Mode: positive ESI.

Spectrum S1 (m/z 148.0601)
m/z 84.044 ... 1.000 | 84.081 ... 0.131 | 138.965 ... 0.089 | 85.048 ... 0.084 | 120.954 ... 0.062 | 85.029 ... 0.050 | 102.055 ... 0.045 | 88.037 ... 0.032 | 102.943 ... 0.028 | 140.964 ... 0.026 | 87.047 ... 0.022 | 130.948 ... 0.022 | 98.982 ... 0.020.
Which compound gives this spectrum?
[M+H]+ of C5H9NO4; best candidate, uncertain: glutamic acid, NC(CCC(=O)O)C(=O)O. A better scan would help confirm this. (p = 0.62). Elutes at 0.3 min.
Peak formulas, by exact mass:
m/z 84.044 C4H6NO+ loss of CH2O2 + H2O
m/z 85.029 C4H5O2+ loss of CH5NO2
m/z 102.055 C4H8NO2+ loss of CH2O2
Structure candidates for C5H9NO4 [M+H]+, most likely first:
glutamic acid, NC(CCC(=O)O)C(=O)O (0.62)
4-amino-4-(dioxiran-3-yl)butanoic acid, NC(CCC(=O)O)C1OO1 (0.03)
none of these (0.35)

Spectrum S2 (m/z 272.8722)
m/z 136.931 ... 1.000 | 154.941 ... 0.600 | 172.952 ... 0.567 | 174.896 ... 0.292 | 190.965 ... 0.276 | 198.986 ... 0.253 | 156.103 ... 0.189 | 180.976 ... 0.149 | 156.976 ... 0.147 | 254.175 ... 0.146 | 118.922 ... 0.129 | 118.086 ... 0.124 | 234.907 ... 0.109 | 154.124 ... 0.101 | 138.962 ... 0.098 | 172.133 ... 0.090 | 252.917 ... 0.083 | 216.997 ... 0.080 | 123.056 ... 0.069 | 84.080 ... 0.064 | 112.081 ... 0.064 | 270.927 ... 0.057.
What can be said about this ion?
Likely inorganic or metal-containing ion. (p = 0.80). Elutes at 0.3 min.

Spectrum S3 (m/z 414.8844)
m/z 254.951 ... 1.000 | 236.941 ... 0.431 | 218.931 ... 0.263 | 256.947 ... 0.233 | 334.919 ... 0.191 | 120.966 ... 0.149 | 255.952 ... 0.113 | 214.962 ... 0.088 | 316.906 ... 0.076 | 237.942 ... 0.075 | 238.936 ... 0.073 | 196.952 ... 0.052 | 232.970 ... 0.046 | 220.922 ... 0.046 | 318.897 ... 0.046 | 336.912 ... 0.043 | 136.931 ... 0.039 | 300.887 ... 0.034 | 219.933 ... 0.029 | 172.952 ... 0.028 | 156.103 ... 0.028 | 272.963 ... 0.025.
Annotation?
Likely inorganic or metal-containing ion. (p = 0.80). Elutes at 0.3 min.

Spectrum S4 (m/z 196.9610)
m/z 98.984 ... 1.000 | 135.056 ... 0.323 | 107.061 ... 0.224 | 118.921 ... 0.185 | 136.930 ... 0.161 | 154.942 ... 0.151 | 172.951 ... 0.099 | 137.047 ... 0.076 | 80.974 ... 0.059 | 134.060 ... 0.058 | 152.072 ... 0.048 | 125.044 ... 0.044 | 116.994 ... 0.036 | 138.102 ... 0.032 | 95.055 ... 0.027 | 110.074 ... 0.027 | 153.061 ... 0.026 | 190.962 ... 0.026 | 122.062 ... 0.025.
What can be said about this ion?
Likely inorganic or metal-containing ion. (p = 0.80). Elutes at 0.3 min.

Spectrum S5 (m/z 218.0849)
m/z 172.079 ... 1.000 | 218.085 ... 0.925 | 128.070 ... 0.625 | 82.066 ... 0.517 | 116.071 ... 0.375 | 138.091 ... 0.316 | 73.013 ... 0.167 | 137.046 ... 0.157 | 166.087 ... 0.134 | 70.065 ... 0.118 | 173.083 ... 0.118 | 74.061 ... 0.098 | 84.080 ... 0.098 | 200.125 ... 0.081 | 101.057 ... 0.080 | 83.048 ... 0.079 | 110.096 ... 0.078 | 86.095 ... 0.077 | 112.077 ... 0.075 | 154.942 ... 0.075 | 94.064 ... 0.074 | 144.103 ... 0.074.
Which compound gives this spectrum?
Likely formula C9H15NO3S ([M+H]+, ion C9H16NO3S+). Likely class: Carboxylic acids and derivatives. (p = 0.90). Elutes at 0.4 min.
Peak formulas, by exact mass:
m/z 70.065 C4H8N+
m/z 74.061 C3H8NO+
m/z 82.066 C5H8N+
m/z 84.080 C5H10N+
m/z 94.064 C6H8N+
m/z 110.096 C7H12N+
m/z 112.077 C6H10NO+
m/z 116.071 C5H10NO2+
m/z 128.070 C6H10NO2+ loss of C3H6OS
m/z 138.091 C8H12NO+ loss of CH4O2S
m/z 166.087 C9H12NO2+ loss of H4OS
m/z 172.079 C8H14NOS+ loss of CH2O2
m/z 218.085 C9H16NO3S+ (precursor)
Structure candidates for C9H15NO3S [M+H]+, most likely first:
Captopril, CC(CS)C(=O)N1CCCC1C(=O)O (0.36)
CC(CN1CCCC1C(=O)O)C(=O)S (0.05)
none of these (0.59)

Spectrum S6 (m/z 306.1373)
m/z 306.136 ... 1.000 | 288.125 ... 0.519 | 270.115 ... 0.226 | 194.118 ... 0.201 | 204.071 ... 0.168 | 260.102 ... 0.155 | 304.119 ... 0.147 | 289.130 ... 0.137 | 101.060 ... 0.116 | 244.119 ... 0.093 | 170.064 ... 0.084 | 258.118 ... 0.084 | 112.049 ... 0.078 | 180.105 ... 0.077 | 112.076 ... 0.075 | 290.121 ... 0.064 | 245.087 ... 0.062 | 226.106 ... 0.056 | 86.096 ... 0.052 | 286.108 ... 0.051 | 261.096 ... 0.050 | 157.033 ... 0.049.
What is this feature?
Formula candidates: C13H24NO5S+ (score 0.74, explains 50%). The first would be C13H23NO5S as [M+H]+. If C13H24NO5S+: main product ions: 288.125 C13H22NO4S+, 270.115 C13H20NO3S+, 244.119 C11H18NO5+, 194.118 C11H16NO2+, 180.105 C7H18NO2S+, 170.064 C8H12NOS+, 112.076 C6H10NO+, 101.060 C5H9O2+, 86.096 C5H12N+. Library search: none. Elutes at 0.4 min.

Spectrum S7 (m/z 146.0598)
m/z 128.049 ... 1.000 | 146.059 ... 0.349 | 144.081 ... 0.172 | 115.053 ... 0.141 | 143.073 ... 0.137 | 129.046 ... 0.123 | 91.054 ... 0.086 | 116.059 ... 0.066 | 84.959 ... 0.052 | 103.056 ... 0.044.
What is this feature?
Ion formula C9H8NO+; adduct and structure open. A better scan would help confirm this. (p = 0.98). Elutes at 1.5 min.
Peak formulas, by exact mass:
m/z 91.054 C7H7+ loss of C2HNO
m/z 128.049 C9H6N+ loss of H2O
m/z 146.059 C9H8NO+ (precursor)

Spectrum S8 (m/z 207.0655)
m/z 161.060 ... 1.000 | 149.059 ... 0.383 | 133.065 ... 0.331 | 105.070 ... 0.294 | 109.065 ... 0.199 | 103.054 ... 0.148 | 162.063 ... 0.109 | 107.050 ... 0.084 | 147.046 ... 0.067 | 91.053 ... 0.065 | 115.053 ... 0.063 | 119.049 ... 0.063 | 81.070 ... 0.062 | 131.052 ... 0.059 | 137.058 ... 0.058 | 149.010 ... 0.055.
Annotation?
Likely formula C11H10O4 ([M+H]+, ion C11H11O4+). (p = 0.74). Elutes at 2.6 min.
Peak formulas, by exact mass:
m/z 103.054 C8H7+
m/z 105.070 C8H9+
m/z 107.050 C7H7O+
m/z 109.065 C7H9O+ loss of C4H2O3
m/z 119.049 C8H7O+ loss of C3H4O3
m/z 133.065 C9H9O+ loss of C2H2O3
m/z 149.059 C9H9O2+ loss of C2H2O2
m/z 161.060 C10H9O2+ loss of CH2O2

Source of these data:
Source: Ceratotherium simum simum
MS platform: maXis
Study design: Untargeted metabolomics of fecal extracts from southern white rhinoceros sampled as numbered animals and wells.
Material: feces
Extract: methanol
Method: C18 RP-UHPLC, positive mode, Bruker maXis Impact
Title: SD Zoo - TheWilds - Maxis
Repository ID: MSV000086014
